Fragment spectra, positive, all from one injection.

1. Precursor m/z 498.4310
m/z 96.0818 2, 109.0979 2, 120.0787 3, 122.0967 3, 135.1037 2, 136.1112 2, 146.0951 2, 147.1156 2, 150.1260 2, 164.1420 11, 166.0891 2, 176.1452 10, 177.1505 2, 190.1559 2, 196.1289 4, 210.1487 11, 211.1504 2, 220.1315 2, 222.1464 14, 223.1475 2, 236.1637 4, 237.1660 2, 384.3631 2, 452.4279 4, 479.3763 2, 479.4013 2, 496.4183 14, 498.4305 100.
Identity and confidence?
Low-mass fragments fit 164.1420 C11H18N+, 150.1260 C10H16N+, 147.1156 C11H15+, 146.0951 C10H12N+, 136.1112 C9H14N+. Formula: undetermined. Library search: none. Elutes at 7.0 min.

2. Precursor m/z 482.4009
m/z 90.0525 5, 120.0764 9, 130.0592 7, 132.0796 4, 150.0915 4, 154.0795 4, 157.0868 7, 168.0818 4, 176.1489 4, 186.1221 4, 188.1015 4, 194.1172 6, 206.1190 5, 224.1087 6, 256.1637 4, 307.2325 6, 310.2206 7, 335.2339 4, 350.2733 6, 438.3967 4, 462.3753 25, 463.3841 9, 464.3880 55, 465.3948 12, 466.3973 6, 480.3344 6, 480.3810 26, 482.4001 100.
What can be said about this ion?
Losses from the precursor: H2O to 464.3880. Low-mass fragments fit 132.0796 C9H10N+. Formula: undetermined. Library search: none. Elutes at 6.8 min.

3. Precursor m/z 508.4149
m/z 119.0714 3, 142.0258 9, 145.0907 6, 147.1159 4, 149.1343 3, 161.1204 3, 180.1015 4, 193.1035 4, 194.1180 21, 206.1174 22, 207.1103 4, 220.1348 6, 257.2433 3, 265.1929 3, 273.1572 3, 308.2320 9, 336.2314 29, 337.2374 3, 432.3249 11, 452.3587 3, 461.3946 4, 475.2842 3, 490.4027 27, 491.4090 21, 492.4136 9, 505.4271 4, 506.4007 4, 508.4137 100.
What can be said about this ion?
Best ion formula, uncertain: C34H54NO2+. Elutes at 7.0 min.

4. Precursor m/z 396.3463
m/z 86.0950 79 (C5H12N+), 121.0999 5 (C9H13+), 123.0420 5, 123.1143 5, 129.0531 4 (C6H9O3+), 130.1099 7, 132.1007 100 (C6H14NO2+), 133.1087 8, 165.1243 5, 171.1145 4, 174.9895 4, 254.2269 4, 265.2556 11, 331.1938 5, 333.1683 5, 350.3380 10 (C23H44NO+).
Which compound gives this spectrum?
A weak lead: FA 18:1 amide of leucine, C24H45NO3, [M+H]+. This scan alone may not settle the call. Elutes at 7.0 min.

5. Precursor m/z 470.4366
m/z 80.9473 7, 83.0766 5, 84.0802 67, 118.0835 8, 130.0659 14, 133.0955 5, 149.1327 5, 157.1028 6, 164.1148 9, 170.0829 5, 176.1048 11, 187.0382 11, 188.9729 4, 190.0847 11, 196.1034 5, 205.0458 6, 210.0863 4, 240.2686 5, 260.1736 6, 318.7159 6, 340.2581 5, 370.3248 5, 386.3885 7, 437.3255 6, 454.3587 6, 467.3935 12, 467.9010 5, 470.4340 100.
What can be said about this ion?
Low-mass fragments fit 133.0955 C5H13N2O2+, 84.0802 C5H10N+. Commonly read as 84.0802 (lysine or pipecolate immonium), though other structures fit. Formula: undetermined. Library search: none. Elutes at 7.0 min.

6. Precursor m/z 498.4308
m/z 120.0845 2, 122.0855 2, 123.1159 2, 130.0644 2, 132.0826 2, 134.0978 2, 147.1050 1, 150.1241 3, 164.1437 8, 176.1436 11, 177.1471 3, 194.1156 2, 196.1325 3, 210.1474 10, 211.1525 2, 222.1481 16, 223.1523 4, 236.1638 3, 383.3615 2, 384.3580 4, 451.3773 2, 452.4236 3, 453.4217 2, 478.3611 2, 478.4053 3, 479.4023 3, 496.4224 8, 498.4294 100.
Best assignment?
Losses from the precursor: CH2O2 to 452.4236. Low-mass fragments fit 130.0644 C9H8N+, 123.1159 C9H15+. Formula: undetermined. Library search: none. Elutes at 7.0 min.

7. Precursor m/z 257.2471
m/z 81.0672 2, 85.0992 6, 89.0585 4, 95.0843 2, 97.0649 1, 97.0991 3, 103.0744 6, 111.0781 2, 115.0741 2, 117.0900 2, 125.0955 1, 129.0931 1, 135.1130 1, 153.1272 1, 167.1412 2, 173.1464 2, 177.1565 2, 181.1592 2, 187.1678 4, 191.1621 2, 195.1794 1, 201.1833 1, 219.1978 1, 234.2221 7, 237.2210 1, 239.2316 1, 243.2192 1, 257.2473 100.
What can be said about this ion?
The ion is C16H33O2+. Elutes at 6.9 min.

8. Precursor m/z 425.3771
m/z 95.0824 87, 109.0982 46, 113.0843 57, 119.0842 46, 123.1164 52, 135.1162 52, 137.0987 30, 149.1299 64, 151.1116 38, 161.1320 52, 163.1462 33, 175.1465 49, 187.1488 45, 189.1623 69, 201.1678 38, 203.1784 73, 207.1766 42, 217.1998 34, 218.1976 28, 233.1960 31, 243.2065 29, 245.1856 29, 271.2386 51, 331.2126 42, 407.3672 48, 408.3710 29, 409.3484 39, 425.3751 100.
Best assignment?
The ion is C30H49O+. Elutes at 6.9 min.

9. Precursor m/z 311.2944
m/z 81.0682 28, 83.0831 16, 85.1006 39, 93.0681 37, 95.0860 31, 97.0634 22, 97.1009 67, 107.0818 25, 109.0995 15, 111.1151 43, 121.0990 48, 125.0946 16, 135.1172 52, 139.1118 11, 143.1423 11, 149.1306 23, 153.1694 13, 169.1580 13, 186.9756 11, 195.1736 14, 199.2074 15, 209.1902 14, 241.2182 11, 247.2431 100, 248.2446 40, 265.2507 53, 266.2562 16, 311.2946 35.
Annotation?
The ion is C20H39O2+. This scan alone may not settle the call. Elutes at 6.9 min.

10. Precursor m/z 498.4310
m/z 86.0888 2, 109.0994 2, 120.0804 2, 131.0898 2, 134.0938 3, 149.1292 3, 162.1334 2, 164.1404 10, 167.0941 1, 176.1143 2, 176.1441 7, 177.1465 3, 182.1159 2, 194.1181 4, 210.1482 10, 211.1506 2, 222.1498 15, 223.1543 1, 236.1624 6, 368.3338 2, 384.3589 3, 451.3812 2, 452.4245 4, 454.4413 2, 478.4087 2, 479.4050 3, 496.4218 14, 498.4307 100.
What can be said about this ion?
Losses from the precursor: CH2O2 to 452.4245. Low-mass fragments fit 120.0804 C8H10N+. Formula: undetermined. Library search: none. Elutes at 7.0 min.

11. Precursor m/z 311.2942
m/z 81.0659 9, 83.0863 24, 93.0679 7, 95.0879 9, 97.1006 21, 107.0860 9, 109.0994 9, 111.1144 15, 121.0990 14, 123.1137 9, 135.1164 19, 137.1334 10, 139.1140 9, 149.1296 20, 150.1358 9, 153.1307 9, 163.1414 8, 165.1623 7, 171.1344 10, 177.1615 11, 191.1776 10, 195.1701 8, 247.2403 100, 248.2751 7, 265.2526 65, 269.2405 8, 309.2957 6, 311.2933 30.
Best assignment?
The ion is C20H39O2+. This scan alone may not settle the call. Elutes at 6.9 min.

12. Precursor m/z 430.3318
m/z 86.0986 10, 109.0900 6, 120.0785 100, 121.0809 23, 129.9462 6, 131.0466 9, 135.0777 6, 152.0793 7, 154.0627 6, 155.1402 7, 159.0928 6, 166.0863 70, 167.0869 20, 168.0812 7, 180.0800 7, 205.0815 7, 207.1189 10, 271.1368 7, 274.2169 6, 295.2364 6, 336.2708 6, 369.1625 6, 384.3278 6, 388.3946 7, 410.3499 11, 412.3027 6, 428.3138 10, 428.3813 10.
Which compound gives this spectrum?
The ion is C27H44NO3+. Elutes at 7.0 min.

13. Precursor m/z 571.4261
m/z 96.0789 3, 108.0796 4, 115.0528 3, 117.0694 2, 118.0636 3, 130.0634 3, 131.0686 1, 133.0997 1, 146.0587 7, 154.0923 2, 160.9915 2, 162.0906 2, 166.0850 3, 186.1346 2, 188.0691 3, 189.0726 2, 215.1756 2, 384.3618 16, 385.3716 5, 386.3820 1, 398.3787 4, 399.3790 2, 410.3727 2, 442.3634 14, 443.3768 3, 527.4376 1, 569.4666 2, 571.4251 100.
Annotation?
Low-mass fragments fit 133.0997 C10H13+, 118.0636 C8H8N+, 117.0694 C9H9+, 115.0528 C9H7+, 108.0796 C7H10N+. Formula: undetermined. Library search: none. Elutes at 6.9 min.

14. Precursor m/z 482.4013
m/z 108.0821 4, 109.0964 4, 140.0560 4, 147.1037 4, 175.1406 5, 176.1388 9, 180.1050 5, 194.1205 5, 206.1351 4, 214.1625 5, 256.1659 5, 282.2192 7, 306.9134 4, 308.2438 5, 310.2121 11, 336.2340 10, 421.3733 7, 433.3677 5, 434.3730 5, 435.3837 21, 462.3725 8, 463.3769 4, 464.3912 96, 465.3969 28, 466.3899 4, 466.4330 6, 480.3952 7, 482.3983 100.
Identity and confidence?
Tentative formulas, best first: C29H56NO2S+, score 0.24. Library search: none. Elutes at 7.0 min.

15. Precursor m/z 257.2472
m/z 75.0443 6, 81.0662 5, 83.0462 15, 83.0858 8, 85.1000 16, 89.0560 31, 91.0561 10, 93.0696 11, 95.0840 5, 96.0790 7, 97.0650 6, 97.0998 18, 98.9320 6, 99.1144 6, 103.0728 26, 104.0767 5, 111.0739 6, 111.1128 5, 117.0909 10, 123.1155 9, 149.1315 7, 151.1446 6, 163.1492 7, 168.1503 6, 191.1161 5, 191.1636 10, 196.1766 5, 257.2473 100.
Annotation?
The ion is C16H33O2+. Elutes at 6.9 min.

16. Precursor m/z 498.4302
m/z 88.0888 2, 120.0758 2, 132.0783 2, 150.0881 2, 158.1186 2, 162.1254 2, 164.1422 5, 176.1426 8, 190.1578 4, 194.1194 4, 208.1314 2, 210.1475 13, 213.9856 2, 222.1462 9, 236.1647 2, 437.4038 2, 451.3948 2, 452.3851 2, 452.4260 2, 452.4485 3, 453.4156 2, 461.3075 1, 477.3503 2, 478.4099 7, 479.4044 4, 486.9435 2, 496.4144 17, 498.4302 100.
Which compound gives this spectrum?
Losses from the precursor: C2H6O to 452.3851. Low-mass fragments fit 164.1422 C11H18N+. Formula: undetermined. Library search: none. Elutes at 6.9 min.

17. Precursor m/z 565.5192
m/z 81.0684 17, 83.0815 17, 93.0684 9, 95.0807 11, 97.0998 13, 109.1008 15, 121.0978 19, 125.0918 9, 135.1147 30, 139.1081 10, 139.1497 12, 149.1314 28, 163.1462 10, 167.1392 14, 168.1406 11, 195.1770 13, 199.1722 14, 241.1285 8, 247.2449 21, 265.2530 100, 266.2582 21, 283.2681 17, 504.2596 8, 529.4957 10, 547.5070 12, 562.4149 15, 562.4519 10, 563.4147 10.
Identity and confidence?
The ion is C36H69O4+. This scan alone may not settle the call. Much of the strong signal is not assigned to this ion. Elutes at 7.0 min.

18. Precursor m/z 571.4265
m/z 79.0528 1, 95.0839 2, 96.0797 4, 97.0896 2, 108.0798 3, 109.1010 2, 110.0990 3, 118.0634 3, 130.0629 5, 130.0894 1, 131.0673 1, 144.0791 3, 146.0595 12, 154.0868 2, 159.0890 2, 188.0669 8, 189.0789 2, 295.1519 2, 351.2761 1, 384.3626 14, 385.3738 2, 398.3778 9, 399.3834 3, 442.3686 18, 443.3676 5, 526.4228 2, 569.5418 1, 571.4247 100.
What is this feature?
Low-mass fragments fit 144.0791 C10H10N+, 109.1010 C8H13+, 108.0798 C7H10N+, 96.0797 C6H10N+, 79.0528 C6H7+. Formula: undetermined. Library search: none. Elutes at 6.9 min.

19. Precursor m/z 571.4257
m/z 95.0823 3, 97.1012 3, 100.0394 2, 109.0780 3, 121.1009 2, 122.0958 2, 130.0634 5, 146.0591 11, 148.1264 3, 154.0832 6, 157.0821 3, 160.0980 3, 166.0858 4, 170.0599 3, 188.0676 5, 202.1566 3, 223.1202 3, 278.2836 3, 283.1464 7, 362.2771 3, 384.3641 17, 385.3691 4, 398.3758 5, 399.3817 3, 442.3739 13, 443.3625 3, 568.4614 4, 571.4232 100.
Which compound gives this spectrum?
Low-mass fragments fit 122.0958 C8H12N+, 121.1009 C9H13+, 100.0394 C4H6NO2+, 97.1012 C7H13+. Formula: undetermined. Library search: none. Elutes at 7.0 min.

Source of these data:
Species: Homo sapiens
Acquired on: maXis
Method: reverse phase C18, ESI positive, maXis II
Material: feces
Clinical group: healthy
Extract: methanol-water (1:1)
Data set: twin study
Accession: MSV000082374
